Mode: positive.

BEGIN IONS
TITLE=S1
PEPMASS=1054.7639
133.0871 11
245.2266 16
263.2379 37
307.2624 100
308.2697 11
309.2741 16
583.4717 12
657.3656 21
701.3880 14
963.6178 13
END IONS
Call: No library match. Formula: undetermined. Small ions: 133.0871 C6H13O3+. Retention time: 765 s.

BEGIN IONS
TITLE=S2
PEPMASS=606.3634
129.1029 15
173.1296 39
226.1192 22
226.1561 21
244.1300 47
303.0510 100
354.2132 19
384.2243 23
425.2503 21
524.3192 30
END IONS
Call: Tentative composition C26H54NO14+. What was isolated is the M+2 isotope of that ion. Retention time: 222 s.

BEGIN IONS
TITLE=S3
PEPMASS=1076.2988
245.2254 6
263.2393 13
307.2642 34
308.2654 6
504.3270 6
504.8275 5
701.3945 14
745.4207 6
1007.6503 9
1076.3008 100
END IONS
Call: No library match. Formula: undetermined. Retention time: 719 s.

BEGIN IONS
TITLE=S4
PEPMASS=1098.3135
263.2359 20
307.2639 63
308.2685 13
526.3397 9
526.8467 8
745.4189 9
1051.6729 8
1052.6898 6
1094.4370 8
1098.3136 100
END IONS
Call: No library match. Formula: undetermined. Retention time: 780 s.

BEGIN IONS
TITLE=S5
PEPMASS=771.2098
175.0399 10 C10H7O3+
207.0648 100 C11H11O4+
208.0671 10
301.0687 11
367.0808 7 C20H15O7+
369.1158 14 C24H17O4+
391.0800 7
681.1806 8 C34H33O15+ loss of C3H6O3
705.1776 15
735.1902 7
END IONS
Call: Tentative composition C37H39O18+. A better scan would help confirm this. Retention time: 236 s.

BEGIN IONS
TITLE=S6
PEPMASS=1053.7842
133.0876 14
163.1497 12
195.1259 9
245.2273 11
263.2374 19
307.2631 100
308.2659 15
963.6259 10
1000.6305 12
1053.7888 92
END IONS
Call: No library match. Formula: undetermined. Small ions: 163.1497 C12H19+. Retention time: 739 s.

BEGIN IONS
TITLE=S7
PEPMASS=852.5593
283.0199 90
575.5049 100 C37H67O4+
576.5057 42
577.5132 7
597.4843 5 C32H70O7P+
END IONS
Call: Tentative composition C43H83NO13P+. Retention time: 601 s.

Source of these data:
Source given for the study: food metagenome
Mass spectrometer: maXis
Sample: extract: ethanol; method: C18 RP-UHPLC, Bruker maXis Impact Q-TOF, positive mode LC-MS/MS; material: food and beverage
Project: Global Foodomics dataset 3500
Tags: food
